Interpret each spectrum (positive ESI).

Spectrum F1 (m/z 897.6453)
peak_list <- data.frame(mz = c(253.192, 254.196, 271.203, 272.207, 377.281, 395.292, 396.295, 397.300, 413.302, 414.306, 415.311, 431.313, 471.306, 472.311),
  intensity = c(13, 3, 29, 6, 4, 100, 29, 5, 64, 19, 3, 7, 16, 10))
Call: Fragment formulas: 431.313 C27H43O4+, 413.302 C27H41O3+, 395.292 C27H39O2+, 271.203 C19H27O+. Tentative composition C54H89O10+. tR 335 s.
Structure candidates for C27H44O5 [2M+H]+, most likely first: CC1CCC(C(C)C2CCC3C4C(O)CC5CC(O)CCC5(C)C4CC(O)C23C)OC1=O, p=0.08; CC(=CCCC(C)C1CCC2C3C(O)CC4CC(O)CCC4(C)C3CC(O)C12C)C(=O)O, p=0.07; other, p=0.85

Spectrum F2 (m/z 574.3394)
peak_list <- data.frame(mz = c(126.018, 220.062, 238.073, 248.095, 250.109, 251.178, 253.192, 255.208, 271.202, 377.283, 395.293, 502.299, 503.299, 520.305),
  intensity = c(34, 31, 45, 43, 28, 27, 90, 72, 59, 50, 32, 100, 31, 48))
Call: Likely formula C29H51NO8S ([M+H]+, ion C29H52NO8S+). Likely class: Steroids and steroid derivatives. This scan alone may not settle the call. tR 323 s.
Structure candidates for C29H51NO8S [M+H]+, most likely first: CC(CCCC(C)C1CC(O)C2C3CC(O)C4(O)CC(O)CCC4(C)C3CCC12C)C(=O)NCCS(=O)(=O)O, p=0.05; CC(CCCC(CO)C(=O)NCCS(=O)(=O)O)C1CCC2C3C(O)CC4CC(O)CCC4(C)C3CC(O)C12C (in silico), p=0.05; other, p=0.90

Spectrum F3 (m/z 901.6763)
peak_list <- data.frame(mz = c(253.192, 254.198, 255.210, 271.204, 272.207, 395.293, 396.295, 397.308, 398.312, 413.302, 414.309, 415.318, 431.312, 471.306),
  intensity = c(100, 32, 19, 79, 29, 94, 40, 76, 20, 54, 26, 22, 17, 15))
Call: Main product ions: 413.302 C27H41O3+, 397.308 C27H41O2+, 395.293 C27H39O2+, 271.204 C19H27O+. Composition C54H93O10+; not identified further. tR 328 s.
Structure candidates for C27H46O5 [2M+H]+, most likely first: 3alpha,12alpha,22-Trihydroxy-5beta-cholestan-26-oic acid, CC(CCC(O)C(C)C1CCC2C3CCC4CC(O)CCC4(C)C3CC(O)C12C)C(=O)O, p=0.20; CC(CCCC(C)C1C(O)CC2C3C(O)CC4CC(O)CCC4(C)C3CCC21C)C(=O)O, p=0.04; other, p=0.76

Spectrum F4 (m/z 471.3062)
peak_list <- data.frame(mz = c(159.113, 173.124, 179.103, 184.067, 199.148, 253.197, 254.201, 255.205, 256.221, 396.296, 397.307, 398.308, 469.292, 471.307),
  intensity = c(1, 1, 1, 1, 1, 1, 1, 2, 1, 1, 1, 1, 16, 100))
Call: Tentative composition C27H44NaO5+. Another ion of the same compound would help confirm this. tR 329 s.

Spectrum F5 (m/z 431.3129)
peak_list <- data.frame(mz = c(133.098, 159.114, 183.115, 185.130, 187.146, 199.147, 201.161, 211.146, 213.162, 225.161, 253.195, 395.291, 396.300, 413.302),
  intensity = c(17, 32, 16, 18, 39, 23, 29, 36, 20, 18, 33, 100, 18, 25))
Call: Fragment formulas: 413.302 C27H41O3+, 395.291 C27H39O2+, 253.195 C19H25+, 213.162 C16H21+, 199.147 C15H19+, 187.146 C14H19+. Likely formula C27H46O6 ([M+H-2H2O]+, ion C27H43O4+). Likely class: Steroids and steroid derivatives. tR 368 s.

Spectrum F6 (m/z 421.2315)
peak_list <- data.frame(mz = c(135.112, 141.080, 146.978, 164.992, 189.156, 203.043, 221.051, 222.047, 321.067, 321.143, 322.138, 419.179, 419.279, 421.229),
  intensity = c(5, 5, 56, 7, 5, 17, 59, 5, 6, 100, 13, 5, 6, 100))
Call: Assigned ions: 321.143 C12H27NaO6P+, 203.043 C6H13NaO4P+. Likely formula C18H39O7P ([M+Na]+, ion C18H39NaO7P+). tR 371 s.

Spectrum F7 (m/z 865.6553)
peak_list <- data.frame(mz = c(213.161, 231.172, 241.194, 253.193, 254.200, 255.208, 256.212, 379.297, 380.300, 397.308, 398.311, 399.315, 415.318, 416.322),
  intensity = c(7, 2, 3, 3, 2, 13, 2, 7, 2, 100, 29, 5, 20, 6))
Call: Tentative composition C54H89O8+. tR 378 s.

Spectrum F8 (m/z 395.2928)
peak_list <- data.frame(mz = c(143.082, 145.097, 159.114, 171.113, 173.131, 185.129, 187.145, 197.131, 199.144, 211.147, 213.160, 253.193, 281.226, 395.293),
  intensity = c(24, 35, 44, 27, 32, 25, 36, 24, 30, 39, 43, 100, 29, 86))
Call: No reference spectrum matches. Tentative formulas, best first: C22H39N2O4+ 0.08. tR 335 s.

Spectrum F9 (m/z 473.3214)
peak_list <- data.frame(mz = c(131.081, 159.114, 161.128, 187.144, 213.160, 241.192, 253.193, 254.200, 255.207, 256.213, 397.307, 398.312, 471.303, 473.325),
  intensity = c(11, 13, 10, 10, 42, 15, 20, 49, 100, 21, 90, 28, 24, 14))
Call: [M+Na]+ of C27H46O5; probably trihydroxycholestanoic acid, CC(CCCC(C)C1CCC2C3C(O)CC4CC(O)CCC4(C)C3CC(O)C12C)C(=O)O or a near isomer. tR 377 s.
Structure candidates for C27H46O5 [M+Na]+, most likely first: trihydroxycholestanoic acid, CC(CCCC(C)C1CCC2C3C(O)CC4CC(O)CCC4(C)C3CC(O)C12C)C(=O)O, p=0.24; CC(CCCC(C)C1C(O)CC2C3C(O)CC4CC(O)CCC4(C)C3CCC21C)C(=O)O, p=0.12; other, p=0.64

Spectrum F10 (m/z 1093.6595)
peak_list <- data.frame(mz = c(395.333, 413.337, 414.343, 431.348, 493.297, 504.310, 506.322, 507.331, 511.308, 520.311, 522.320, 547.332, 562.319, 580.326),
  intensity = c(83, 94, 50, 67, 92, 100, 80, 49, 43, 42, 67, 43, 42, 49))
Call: Likely formula C28H50O8S ([2M+H]+, ion C56H101O16S2+). Likely class: Steroids and steroid derivatives. Another ion of the same compound would help confirm this. tR 314 s.

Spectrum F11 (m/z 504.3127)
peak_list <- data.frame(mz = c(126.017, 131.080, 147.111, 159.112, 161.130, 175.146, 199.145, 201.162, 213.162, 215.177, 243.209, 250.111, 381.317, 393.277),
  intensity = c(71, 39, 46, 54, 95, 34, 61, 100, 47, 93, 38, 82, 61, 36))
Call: Tentative composition C29H46NO4S+. Possibly formed in the source. tR 319 s.

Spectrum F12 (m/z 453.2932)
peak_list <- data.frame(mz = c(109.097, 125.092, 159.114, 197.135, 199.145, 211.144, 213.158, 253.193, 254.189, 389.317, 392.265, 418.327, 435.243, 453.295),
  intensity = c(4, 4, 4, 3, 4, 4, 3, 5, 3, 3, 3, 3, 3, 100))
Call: Composition C27H42NaO4+; not identified further. Another ion of the same compound would help confirm this. tR 366 s.

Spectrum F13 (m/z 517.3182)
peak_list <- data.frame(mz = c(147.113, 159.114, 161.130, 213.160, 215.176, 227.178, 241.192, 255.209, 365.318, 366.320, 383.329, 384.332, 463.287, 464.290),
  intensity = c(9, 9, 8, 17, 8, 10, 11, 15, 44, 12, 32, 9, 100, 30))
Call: Composition C27H49O7S+; not identified further. This scan alone may not settle the call. Some main peaks are unassigned, so the spectrum may be mixed. tR 320 s.

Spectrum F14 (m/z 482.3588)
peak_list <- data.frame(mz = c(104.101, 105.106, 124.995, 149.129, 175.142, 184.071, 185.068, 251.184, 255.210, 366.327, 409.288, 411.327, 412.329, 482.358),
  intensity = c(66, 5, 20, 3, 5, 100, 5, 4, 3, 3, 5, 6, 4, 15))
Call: Composition C24H53NO6P+; not identified further. This scan alone may not settle the call. Some main peaks are unassigned, so the spectrum may be mixed. tR 362 s.

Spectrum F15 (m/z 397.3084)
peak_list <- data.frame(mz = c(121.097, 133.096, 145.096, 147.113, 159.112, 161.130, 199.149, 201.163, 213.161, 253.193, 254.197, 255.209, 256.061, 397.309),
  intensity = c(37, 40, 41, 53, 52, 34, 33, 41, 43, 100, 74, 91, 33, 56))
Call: Tentative composition C27H41O2+. Another ion of the same compound would help confirm this. Some main peaks are unassigned, so the spectrum may be mixed. tR 328 s.

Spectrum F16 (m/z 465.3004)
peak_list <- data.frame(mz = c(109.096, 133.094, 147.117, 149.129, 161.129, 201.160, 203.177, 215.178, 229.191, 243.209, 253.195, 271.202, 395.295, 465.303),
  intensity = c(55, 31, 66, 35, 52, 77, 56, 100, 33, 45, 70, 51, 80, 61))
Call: Composition C27H45O4S+; not identified further. This scan alone may not settle the call. Some main peaks are unassigned, so the spectrum may be mixed. tR 363 s.

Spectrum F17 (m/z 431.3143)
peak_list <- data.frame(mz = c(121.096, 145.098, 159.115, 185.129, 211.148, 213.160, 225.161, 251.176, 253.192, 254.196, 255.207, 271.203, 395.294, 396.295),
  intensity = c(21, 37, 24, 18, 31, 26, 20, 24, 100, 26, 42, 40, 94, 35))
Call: Composition C27H43O4+; not identified further. This scan alone may not settle the call. Some main peaks are unassigned, so the spectrum may be mixed. tR 331 s.

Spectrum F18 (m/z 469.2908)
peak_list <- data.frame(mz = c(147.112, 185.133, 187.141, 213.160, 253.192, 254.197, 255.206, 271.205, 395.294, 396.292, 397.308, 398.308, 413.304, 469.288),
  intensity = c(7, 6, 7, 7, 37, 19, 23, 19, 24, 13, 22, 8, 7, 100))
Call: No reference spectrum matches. Formula: undetermined. Mass differences fit C2H2O3 to 395.294. tR 327 s.

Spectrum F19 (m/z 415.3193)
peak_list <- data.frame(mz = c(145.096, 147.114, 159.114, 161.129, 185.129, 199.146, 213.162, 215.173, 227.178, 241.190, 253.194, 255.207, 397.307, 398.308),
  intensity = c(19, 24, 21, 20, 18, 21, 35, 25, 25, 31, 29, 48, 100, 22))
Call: Assigned ions: 397.307 C27H41O2+, 253.194 C19H25+, 227.178 C17H23+, 213.162 C16H21+, 199.146 C15H19+. Composition C27H43O3+; not identified further. Some main peaks are unassigned, so the spectrum may be mixed. tR 360 s.

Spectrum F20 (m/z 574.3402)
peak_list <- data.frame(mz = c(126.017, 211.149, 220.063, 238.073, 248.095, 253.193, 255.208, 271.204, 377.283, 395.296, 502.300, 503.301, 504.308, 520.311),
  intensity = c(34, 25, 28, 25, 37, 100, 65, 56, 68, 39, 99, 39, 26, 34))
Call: Fragment formulas: 502.300 C29H44NO4S+, 377.283 C27H37O+, 253.193 C19H25+. [M+H]+ of C29H51NO8S; probably CC(CCC(O)C(C)C(=O)NCCS(=O)(=O)O)C1CCC2C3C(O)CC4CC(O)CCC4(C)C3CC(O)C12C or a near isomer. Likely class: Steroids and steroid derivatives. tR 355 s.

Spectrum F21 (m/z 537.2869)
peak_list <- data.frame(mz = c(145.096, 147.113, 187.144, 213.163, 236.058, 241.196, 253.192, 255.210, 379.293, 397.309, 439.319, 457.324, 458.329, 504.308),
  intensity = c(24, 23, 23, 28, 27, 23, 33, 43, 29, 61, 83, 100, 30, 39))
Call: Likely formula C27H46O7S ([M+Na]+, ion C27H46NaO7S+). This scan alone may not settle the call. tR 312 s.

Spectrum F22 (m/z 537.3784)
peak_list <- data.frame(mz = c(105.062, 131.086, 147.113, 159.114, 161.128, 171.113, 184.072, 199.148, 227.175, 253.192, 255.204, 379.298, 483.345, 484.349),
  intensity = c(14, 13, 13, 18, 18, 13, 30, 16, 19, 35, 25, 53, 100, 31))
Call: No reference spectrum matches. Formula: undetermined. Mass differences fit 3 H2O to 483.345. By mass alone: 131.086 C10H11+. tR 372 s.

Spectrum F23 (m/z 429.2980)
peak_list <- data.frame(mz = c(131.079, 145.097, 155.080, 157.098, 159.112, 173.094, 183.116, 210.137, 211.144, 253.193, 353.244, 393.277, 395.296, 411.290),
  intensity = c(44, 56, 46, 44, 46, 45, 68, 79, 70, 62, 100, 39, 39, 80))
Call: Composition C27H41O4+; not identified further. Some main peaks are unassigned, so the spectrum may be mixed. tR 361 s.

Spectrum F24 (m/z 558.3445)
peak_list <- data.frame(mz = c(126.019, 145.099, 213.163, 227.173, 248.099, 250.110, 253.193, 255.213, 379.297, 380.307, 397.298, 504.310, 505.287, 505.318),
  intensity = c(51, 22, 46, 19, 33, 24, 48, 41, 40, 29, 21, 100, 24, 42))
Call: Assigned ions: 253.193 C19H25+, 213.163 C16H21+, 126.019 C5H4NO3+. Likely formula C29H51NO7S ([M+H]+, ion C29H52NO7S+). tR 365 s.
Structure candidates for C29H51NO7S [M+H]+, most likely first: CC(CCCC(C)C1C(O)CC2C3C(O)CC4CC(O)CCC4(C)C3CCC21C)C(=O)NCCS(=O)(=O)O (in silico), p=0.11; CC(CCCC(C)C1CCC2C3C(O)CC4CC(O)CCC4(C)C3CC(O)C12C)C(=O)NCCS(=O)(=O)O, p=0.11; CC(CCCC(C)C1CCC2C3C(O)CC4CC(O)CC(O)C4(C)C3CCC12C)C(=O)NCCS(=O)(=O)O, p=0.04; other, p=0.74

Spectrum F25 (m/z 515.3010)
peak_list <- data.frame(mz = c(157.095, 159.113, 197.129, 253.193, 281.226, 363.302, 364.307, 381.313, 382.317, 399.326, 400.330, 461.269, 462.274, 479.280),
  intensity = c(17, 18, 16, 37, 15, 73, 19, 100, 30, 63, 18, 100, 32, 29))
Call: Fragment formulas: 461.269 C27H41O4S+, 399.326 C24H47O2S+. Composition C27H47O7S+; not identified further. Some main peaks are unassigned, so the spectrum may be mixed. tR 313 s.

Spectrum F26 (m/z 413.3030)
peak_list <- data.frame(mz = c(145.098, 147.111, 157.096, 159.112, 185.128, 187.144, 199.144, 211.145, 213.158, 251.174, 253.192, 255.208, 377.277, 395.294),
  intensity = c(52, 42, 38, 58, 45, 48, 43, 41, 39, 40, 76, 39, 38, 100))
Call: Composition C27H41O3+; not identified further. This scan alone may not settle the call. Some main peaks are unassigned, so the spectrum may be mixed. tR 318 s.

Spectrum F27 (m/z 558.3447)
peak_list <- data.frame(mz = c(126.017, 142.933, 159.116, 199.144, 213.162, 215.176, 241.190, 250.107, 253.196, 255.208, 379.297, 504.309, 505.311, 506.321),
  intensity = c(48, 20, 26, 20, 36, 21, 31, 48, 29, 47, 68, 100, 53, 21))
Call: Peaks explained: 379.297 C27H39O+, 250.107 C13H16NO4+, 126.017 C5H4NO3+. [M+H]+ of C29H51NO7S; a weak lead is CC(CCCC(C)C1CCC2C3C(O)CC4CC(O)CCC4(C)C3CC(O)C12C)C(=O)NCCS(=O)(=O)O or something close to it. tR 331 s.
Structure candidates for C29H51NO7S [M+H]+, most likely first: CC(CCCC(C)C1CCC2C3C(O)CC4CC(O)CCC4(C)C3CC(O)C12C)C(=O)NCCS(=O)(=O)O, p=0.44; other, p=0.56

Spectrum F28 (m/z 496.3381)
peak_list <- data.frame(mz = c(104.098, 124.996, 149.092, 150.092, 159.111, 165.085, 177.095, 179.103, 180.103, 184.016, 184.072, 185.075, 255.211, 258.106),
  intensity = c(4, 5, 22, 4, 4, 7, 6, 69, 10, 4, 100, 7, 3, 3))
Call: Fragment formulas: 184.072 C5H15NO4P+, 184.016 C7H7NO3P+, 180.103 C10H14NO2+. Tentative composition C24H51NO7P+. tR 349 s.

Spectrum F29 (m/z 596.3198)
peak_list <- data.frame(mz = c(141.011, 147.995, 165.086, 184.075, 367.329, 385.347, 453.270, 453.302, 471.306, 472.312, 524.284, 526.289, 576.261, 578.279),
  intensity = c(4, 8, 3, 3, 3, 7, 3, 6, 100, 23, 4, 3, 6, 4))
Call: [M+Na]+ of C29H51NO8S; probably CC(CCC(O)C(C)C(=O)NCCS(=O)(=O)O)C1CCC2C3C(O)CC4CC(O)CCC4(C)C3CC(O)C12C or a near isomer. Another ion of the same compound would help confirm this. tR 347 s.

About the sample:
Source given for the study: animalia
Instrument: maXis
Preparation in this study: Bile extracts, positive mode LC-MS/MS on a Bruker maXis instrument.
Method: positive mode LC-MS/MS, maXis
Material: bile
Title: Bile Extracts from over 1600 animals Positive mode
Keywords: Bile Acids, Animals, Bile Salts
Repository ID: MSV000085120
